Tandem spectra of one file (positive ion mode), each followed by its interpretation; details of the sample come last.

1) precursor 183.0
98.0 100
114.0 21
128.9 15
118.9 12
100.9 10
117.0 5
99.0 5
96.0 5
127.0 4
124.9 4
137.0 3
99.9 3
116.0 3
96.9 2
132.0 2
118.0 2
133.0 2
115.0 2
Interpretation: Reads as inorganic or metal-containing ion. Observed at 2.2 min.

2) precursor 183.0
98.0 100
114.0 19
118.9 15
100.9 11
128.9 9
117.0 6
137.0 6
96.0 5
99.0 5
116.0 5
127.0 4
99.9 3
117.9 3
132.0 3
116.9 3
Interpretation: Reads as inorganic or metal-containing ion. Observed at 2.3 min.

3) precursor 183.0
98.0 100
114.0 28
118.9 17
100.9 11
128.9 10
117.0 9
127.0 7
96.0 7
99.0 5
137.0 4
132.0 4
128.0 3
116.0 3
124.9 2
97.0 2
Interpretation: Reads as inorganic or metal-containing ion. Observed at 2.4 min.

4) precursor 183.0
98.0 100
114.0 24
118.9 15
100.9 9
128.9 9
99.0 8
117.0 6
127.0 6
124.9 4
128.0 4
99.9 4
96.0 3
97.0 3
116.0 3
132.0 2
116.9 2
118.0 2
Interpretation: Reads as inorganic or metal-containing ion. Observed at 2.5 min.

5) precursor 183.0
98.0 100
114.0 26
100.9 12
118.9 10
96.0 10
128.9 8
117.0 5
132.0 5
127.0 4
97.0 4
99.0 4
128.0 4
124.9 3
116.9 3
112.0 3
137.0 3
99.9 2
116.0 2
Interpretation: Reads as inorganic or metal-containing ion. Observed at 2.6 min.

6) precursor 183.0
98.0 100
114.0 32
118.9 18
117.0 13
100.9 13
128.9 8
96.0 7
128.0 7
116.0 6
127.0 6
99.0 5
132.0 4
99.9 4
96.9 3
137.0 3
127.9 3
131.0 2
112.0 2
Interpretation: Reads as inorganic or metal-containing ion. Observed at 2.7 min.

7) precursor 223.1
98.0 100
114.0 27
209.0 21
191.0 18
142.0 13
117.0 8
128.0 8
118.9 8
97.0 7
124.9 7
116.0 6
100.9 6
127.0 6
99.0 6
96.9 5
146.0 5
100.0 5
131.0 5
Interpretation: Probably not a sample metabolite as such: iron adduct ion, FeC10H17NO+. A better scan would help confirm this. Observed at 2.8 min.

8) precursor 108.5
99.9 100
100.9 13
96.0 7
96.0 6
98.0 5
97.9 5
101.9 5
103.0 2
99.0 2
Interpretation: Reads as inorganic or metal-containing ion. Observed at 2.9 min.

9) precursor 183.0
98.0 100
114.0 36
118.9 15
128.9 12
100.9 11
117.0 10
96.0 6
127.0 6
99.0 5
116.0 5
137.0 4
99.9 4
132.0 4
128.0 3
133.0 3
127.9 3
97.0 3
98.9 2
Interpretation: Reads as inorganic or metal-containing ion. Observed at 3.1 min.

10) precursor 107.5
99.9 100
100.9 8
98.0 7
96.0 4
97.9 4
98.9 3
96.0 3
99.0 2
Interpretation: Reads as inorganic or metal-containing ion. Observed at 3.2 min.

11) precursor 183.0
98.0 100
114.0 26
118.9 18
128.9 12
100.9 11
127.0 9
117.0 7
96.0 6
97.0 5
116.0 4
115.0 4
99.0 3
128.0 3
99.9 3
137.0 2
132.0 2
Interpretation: Reads as inorganic or metal-containing ion. Observed at 3.2 min.

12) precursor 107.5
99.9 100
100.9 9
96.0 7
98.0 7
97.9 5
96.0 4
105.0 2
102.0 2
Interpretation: Reads as inorganic or metal-containing ion. Observed at 3.5 min.

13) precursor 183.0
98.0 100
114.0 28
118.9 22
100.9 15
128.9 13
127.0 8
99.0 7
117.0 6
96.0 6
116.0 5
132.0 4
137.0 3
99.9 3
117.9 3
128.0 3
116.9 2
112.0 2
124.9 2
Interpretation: Reads as inorganic or metal-containing ion. Observed at 3.7 min.

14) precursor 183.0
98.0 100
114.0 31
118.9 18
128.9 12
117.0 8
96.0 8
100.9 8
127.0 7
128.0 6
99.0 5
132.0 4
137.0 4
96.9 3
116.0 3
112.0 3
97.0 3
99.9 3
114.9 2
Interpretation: Reads as inorganic or metal-containing ion. Observed at 4.8 min.

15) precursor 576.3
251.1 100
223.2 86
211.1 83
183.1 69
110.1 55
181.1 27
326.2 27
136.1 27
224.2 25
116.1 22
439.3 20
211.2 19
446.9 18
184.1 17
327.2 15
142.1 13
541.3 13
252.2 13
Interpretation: Best ion formula, uncertain: C28H46N7O6+. Observed at 4.8 min.
Chance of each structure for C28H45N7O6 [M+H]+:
- CC(C)CC(NC(=O)C1CCCN1C(=O)C(CC(C)C)NC(=O)C(N)Cc1cnc[nH]1)C(=O)N1CCCC1C(=O)O: 0.21
- CC(C)CC(N)C(=O)NC(Cc1cnc[nH]1)C(=O)N1CCCC1C(=O)NC(CC(C)C)C(=O)N1CCCC1C(=O)O (in silico): 0.04
- none of these: 0.75

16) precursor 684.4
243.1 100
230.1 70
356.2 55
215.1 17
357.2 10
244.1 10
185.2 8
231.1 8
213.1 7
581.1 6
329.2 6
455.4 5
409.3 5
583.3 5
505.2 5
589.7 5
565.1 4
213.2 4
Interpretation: Likely formula C31H53N7O10 ([M+H]+, ion C31H54N7O10+). Likely class: Carboxylic acids and derivatives. Observed at 4.9 min.

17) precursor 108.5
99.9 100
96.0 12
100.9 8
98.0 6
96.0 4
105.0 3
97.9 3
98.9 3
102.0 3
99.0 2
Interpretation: Reads as inorganic or metal-containing ion. Observed at 4.9 min.

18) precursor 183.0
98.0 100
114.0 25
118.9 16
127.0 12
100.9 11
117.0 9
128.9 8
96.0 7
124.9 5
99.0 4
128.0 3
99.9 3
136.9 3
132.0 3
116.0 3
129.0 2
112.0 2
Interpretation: Reads as inorganic or metal-containing ion. Observed at 5.0 min.

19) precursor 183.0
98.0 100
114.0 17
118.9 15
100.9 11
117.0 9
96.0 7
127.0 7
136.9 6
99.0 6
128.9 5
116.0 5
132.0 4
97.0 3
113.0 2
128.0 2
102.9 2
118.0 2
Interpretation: Reads as inorganic or metal-containing ion. Observed at 5.0 min.

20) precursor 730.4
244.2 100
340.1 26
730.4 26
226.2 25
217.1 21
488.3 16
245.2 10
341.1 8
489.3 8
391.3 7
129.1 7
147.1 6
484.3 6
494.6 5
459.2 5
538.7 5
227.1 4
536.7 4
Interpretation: Best ion formula, uncertain: C35H52N7O8S+. A better scan would help confirm this. Observed at 5.3 min.
Chance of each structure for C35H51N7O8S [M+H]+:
- CSCCC(NC(=O)C1CCC(=O)N1)C(=O)N1CCCC1C(=O)NC(Cc1ccccc1)C(=O)N1CCCC1C(=O)NC(CCCCN)C(=O)O (in silico): 0.15
- none of these: 0.85

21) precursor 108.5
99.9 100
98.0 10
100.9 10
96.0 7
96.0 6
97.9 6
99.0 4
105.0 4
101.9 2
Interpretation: Reads as inorganic or metal-containing ion. Observed at 5.4 min.

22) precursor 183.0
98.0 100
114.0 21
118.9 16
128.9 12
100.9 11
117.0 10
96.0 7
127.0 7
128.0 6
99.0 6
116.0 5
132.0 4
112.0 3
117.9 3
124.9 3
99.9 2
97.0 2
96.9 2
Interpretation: Reads as inorganic or metal-containing ion. Observed at 5.4 min.

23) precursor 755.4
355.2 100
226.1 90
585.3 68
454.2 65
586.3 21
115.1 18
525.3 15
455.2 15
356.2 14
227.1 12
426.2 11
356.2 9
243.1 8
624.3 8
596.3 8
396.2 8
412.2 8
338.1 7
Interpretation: Likely formula C34H58N8O11 ([M+H]+, ion C34H59N8O11+). Observed at 5.4 min.

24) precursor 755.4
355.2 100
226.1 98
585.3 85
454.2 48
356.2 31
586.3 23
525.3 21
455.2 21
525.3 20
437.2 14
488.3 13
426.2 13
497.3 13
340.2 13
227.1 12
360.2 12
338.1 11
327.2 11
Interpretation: Likely formula C34H58N8O11 ([M+H]+, ion C34H59N8O11+). Observed at 5.5 min.

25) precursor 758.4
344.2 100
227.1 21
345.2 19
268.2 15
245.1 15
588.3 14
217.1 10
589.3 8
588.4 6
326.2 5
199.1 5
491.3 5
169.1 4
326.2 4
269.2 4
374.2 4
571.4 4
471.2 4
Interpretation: Likely formula C37H55N7O10 ([M+H]+, ion C37H56N7O10+). A better scan would help confirm this. Observed at 5.7 min.
Chance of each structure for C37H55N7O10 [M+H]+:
- CC(NC(=O)C(N)C(C)C)C(=O)N1CCCC1C(=O)NC(Cc1ccccc1)C(=O)N1CCCC1C(=O)NC(CCC(=O)O)C(=O)NC(C(=O)O)C(C)C (in silico): 0.16
- none of these: 0.84

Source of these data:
MS platform: compact
Preparation in this study: Cultures grown on Cheese Curd Agar, extracted with acetonitrile, analysed by LC-MS/MS on a Bruker compact instrument.
Sample metadata: extract: acetonitrile; medium: Cheese Curd Agar; run type: medium control; method: LC-MS/MS, Bruker compact
Study: 20200304 WT laeA P.solitum extracts
Accession: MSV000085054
